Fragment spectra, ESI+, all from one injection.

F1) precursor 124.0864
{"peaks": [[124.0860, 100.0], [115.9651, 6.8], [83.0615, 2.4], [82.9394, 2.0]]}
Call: Ion formula C6H10N3+; adduct and structure open. A better scan would help confirm this. Elutes at 714 s.

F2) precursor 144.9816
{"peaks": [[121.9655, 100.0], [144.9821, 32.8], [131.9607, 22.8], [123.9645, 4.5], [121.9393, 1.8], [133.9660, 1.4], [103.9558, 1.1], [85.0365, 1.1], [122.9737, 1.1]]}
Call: Reads as inorganic or metal-containing ion. (p = 0.80). Elutes at 729 s.

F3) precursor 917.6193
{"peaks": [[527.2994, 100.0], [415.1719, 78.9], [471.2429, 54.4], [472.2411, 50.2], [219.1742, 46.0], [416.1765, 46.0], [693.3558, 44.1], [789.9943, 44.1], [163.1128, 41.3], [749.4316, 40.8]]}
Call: Tentative composition C56H85O10+. A better scan would help confirm this. Elutes at 736 s.

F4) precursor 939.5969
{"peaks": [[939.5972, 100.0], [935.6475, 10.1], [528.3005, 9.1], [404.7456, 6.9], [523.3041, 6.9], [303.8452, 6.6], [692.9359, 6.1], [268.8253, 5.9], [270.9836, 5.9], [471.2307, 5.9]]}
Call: Tentative composition C56H84NaO10+. Another ion of the same compound would help confirm this. Elutes at 737 s.

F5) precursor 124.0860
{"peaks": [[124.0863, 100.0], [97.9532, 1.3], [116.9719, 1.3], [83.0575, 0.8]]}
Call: Tentative composition C6H10N3+. A better scan would help confirm this. Elutes at 747 s.

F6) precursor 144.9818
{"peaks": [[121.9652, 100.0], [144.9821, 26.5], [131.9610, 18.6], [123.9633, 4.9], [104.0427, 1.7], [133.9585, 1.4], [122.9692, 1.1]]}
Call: Reads as inorganic or metal-containing ion. (p = 0.80). Elutes at 755 s.

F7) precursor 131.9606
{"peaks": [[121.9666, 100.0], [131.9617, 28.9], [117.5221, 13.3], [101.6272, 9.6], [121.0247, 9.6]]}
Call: Reads as inorganic or metal-containing ion. A better scan would help confirm this. (p = 0.75). Elutes at 761 s.

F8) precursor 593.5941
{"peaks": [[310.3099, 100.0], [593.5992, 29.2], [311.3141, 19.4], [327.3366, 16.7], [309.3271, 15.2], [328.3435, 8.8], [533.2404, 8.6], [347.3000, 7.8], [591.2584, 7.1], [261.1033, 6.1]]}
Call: [M+H]+ of C38H76N2O2; probably CCCCCCCCCCCCCCCCCC(=O)NCCNC(=O)CCCCCCCCCCCCCCCCC or a near isomer. Likely class: Fatty Acyls. (p = 0.71). Elutes at 780 s.
Fragment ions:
309.3271 = C20H41N2+
310.3099 = C20H40NO+
327.3366 = C20H43N2O+
593.5992 = C38H77N2O2+ precursor
Structure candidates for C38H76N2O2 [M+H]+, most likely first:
71% CCCCCCCCCCCCCCCCCC(=O)NCCNC(=O)CCCCCCCCCCCCCCCCC
29% none of these

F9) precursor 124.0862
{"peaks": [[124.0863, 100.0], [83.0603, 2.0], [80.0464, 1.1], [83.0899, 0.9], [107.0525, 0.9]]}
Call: Tentative composition C6H10N3+. Elutes at 781 s.

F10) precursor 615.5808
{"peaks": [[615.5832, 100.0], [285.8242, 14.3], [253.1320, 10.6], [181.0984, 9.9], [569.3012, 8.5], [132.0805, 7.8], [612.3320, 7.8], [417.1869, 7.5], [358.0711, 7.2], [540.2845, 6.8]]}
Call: Tentative composition C38H76N2NaO2+. Another ion of the same compound would help confirm this. Elutes at 783 s.

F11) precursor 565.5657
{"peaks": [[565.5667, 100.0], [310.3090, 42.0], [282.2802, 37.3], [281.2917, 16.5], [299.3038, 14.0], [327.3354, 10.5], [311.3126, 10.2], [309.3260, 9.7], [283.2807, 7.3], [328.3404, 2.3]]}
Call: [M+H]+ of C36H72N2O2; probably N-[2-(hexadecanoylamino)ethyl]octadecanamide, CCCCCCCCCCCCCCCCCC(=O)NCCNC(=O)CCCCCCCCCCCCCCC or a near isomer. (p = 0.72). Elutes at 785 s.
Fragment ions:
282.2802 = C18H36NO+
299.3038 = C18H39N2O+
309.3260 = C20H41N2+
310.3090 = C20H40NO+
327.3354 = C20H43N2O+
565.5667 = C36H73N2O2+ precursor
Structure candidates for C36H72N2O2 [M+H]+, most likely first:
72% N-[2-(hexadecanoylamino)ethyl]octadecanamide, CCCCCCCCCCCCCCCCCC(=O)NCCNC(=O)CCCCCCCCCCCCCCC
28% none of these

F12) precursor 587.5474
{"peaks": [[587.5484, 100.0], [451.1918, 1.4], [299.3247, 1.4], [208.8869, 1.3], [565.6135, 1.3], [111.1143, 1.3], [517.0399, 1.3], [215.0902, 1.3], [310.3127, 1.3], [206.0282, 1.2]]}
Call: Ion formula C36H72N2NaO2+; adduct and structure open. Another ion of the same compound would help confirm this. Elutes at 786 s.

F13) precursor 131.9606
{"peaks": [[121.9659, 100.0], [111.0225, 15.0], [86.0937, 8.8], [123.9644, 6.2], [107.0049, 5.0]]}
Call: Reads as inorganic or metal-containing ion. A better scan would help confirm this. (p = 0.72). Elutes at 796 s.

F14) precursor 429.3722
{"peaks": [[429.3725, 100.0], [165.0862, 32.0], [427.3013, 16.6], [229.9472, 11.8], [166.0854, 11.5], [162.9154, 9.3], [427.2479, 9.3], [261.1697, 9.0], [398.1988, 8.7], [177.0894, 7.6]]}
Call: Tentative composition C29H49O2+. Elutes at 808 s.

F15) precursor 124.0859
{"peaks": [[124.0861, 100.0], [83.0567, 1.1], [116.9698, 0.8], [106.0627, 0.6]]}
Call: Tentative composition C6H10N3+. A better scan would help confirm this. Elutes at 814 s.

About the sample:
Study organism: Citrus sinensis
Acquired on: maXis 4G
Preparation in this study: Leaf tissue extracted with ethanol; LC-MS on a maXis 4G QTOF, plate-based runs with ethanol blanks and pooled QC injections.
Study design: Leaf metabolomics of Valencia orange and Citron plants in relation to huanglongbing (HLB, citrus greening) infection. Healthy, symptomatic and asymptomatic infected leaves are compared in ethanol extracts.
Run details: extract: ethanol; material: leaf
Dataset: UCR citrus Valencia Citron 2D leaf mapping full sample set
